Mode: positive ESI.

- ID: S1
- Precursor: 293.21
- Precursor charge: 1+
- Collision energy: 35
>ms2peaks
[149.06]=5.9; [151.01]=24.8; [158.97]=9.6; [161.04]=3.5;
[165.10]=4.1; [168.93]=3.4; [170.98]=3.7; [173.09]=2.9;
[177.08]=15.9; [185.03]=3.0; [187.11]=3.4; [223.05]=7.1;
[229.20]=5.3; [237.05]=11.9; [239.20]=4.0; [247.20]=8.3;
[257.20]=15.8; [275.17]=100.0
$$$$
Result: Tentative composition C18H29O3+. The call may need more than this one scan. It comes off at 5577 s.

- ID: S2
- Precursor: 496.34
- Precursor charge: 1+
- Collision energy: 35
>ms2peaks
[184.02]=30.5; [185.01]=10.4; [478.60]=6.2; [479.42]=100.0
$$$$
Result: Tentative composition C24H51NO7P+. The call may need more than this one scan. It comes off at 5593 s.

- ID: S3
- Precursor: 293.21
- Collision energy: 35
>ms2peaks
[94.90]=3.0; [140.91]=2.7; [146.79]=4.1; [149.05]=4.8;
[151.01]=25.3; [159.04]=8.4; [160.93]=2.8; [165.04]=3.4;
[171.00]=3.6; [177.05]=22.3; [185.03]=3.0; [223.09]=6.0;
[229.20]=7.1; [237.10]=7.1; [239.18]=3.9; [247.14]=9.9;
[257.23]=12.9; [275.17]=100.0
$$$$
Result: Tentative composition C18H29O3+. The call may need more than this one scan. It comes off at 5585 s.

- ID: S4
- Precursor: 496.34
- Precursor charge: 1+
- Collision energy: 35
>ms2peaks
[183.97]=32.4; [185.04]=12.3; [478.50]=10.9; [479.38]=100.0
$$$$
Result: Tentative composition C24H51NO7P+. The call may need more than this one scan. It comes off at 5563 s.

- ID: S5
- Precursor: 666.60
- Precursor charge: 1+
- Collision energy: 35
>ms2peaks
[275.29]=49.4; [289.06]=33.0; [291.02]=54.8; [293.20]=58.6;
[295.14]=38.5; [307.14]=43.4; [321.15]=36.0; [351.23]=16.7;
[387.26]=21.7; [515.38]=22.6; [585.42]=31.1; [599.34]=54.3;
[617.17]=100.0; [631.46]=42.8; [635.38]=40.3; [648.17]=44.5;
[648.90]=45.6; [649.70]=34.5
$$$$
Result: Tentative composition C41H80NO5+. The call may need more than this one scan. It comes off at 5647 s.

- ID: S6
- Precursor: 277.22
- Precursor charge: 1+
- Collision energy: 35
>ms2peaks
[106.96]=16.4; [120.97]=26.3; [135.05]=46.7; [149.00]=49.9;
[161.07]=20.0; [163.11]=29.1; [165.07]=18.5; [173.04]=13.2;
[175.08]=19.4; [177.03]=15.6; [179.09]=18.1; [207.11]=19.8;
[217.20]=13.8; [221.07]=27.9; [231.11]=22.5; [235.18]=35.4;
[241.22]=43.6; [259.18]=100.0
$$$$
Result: Tentative composition C18H29O2+. The call may need more than this one scan. It comes off at 5585 s.

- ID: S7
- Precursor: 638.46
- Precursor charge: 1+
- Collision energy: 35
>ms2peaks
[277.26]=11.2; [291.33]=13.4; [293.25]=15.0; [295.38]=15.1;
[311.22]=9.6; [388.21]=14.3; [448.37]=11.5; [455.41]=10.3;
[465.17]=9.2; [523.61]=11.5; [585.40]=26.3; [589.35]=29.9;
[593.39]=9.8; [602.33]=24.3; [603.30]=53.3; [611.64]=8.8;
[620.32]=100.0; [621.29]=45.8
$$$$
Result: Tentative composition C36H64NO8+. The call may need more than this one scan. It comes off at 5634 s.

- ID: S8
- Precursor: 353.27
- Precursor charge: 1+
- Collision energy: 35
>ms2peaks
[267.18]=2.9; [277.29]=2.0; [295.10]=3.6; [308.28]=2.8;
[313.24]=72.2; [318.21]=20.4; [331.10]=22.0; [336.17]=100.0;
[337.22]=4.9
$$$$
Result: Tentative composition C21H37O4+. The call may need more than this one scan. It comes off at 5552 s.

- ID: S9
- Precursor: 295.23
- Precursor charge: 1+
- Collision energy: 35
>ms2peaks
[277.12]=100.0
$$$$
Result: Tentative composition C18H31O3+. The call may need more than this one scan. It comes off at 5552 s.

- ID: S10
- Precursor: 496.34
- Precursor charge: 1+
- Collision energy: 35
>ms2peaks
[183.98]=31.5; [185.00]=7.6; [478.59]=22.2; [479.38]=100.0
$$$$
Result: Tentative composition C24H51NO7P+. The call may need more than this one scan. It comes off at 5556 s.

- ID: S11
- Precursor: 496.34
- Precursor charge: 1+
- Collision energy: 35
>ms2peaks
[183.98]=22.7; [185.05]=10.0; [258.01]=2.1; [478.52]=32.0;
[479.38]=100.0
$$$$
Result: Tentative composition C24H51NO7P+. The call may need more than this one scan. It comes off at 5585 s.

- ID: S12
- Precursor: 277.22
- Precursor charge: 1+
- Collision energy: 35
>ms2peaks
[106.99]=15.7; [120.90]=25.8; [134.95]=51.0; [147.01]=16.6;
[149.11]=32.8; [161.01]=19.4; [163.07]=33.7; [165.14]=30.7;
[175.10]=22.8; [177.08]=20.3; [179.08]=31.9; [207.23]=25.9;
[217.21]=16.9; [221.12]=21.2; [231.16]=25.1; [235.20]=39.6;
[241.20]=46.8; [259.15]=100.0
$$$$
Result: Tentative composition C18H29O2+. The call may need more than this one scan. It comes off at 5574 s.

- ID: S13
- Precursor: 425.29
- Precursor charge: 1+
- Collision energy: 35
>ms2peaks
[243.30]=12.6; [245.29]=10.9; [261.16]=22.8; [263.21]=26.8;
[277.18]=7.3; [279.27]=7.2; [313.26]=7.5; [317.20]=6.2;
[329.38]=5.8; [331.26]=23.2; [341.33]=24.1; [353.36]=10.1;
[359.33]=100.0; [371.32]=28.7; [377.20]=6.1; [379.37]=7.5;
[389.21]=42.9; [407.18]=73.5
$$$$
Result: Tentative composition C24H41O6+. The call may need more than this one scan. It comes off at 5552 s.

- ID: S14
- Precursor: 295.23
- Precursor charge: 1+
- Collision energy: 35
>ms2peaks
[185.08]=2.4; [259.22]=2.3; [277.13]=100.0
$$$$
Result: Tentative composition C18H31O3+. The call may need more than this one scan. It comes off at 5592 s.

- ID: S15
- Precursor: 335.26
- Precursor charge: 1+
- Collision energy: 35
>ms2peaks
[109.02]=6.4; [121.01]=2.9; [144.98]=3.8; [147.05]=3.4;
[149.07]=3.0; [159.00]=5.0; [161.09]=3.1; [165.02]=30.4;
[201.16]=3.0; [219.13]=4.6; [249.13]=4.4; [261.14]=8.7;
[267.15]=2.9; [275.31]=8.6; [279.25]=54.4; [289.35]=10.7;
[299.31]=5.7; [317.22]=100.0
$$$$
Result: Tentative composition C21H35O3+. The call may need more than this one scan. It comes off at 5616 s.

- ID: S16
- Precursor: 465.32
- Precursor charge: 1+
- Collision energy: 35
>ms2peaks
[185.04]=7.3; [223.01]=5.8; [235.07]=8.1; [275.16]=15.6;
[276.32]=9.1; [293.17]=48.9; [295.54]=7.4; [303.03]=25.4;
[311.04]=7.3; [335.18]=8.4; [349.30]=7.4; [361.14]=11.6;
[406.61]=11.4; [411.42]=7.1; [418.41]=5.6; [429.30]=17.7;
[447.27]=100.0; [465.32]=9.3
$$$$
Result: Tentative composition C27H45O6+. The call may need more than this one scan. It comes off at 5631 s.

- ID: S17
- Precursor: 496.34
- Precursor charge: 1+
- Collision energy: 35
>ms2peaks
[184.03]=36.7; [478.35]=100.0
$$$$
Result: Tentative composition C24H51NO7P+. The call may need more than this one scan. It comes off at 5580 s.

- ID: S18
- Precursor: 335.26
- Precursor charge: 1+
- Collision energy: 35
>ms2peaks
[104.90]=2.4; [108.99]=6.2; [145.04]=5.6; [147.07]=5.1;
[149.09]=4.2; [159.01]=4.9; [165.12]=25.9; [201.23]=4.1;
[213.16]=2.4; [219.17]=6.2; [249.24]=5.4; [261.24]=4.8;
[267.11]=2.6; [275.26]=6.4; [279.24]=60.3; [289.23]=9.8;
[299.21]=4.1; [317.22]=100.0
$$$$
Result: Tentative composition C21H35O3+. The call may need more than this one scan. It comes off at 5612 s.

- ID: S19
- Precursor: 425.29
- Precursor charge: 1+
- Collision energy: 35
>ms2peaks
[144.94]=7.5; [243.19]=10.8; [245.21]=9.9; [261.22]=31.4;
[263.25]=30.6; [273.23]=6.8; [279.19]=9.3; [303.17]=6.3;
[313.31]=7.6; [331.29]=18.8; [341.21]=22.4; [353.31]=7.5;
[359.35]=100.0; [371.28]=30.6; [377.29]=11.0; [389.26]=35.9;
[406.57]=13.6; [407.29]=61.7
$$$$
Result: Tentative composition C24H41O6+. The call may need more than this one scan. It comes off at 5556 s.

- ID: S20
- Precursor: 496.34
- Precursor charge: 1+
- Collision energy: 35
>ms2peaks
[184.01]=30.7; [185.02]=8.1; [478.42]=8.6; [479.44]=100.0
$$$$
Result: Tentative composition C24H51NO7P+. The call may need more than this one scan. It comes off at 5560 s.

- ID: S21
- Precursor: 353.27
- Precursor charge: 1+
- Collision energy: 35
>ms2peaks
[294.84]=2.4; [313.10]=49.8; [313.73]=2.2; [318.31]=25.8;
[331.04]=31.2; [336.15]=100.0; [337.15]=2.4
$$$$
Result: Tentative composition C21H37O4+. The call may need more than this one scan. It comes off at 5547 s.

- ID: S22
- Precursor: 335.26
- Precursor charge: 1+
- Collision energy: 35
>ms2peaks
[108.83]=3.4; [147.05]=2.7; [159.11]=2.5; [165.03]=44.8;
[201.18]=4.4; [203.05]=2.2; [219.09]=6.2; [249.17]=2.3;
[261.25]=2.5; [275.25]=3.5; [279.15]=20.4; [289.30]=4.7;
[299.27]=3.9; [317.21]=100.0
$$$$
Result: Tentative composition C21H35O3+. The call may need more than this one scan. It comes off at 5551 s.

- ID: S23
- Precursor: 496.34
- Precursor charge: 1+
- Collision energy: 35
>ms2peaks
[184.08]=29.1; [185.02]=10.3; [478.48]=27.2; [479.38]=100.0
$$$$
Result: Tentative composition C24H51NO7P+. The call may need more than this one scan. It comes off at 5589 s.

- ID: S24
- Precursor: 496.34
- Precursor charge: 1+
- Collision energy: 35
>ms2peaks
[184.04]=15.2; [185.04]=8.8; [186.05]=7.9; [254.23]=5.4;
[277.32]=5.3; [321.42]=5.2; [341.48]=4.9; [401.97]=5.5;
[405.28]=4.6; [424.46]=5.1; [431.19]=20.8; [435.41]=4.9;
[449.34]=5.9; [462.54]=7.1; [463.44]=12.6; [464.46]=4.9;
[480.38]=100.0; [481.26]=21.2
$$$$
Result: Tentative composition C24H51NO7P+. The call may need more than this one scan. It comes off at 5597 s.

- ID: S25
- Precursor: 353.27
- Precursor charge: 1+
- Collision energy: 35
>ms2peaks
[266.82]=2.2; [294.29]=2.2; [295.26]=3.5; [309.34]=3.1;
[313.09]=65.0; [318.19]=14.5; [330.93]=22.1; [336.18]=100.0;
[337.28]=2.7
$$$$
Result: Tentative composition C21H37O4+. The call may need more than this one scan. It comes off at 5541 s.

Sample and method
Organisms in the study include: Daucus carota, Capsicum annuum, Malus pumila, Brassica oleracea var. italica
Acquired on: LTQ-FT (Thermo Fisher Scientific)
Run details: isolate: KDRI2022_SE62_KP006; organism: Solanum melongena; tissue: fruit
Dataset: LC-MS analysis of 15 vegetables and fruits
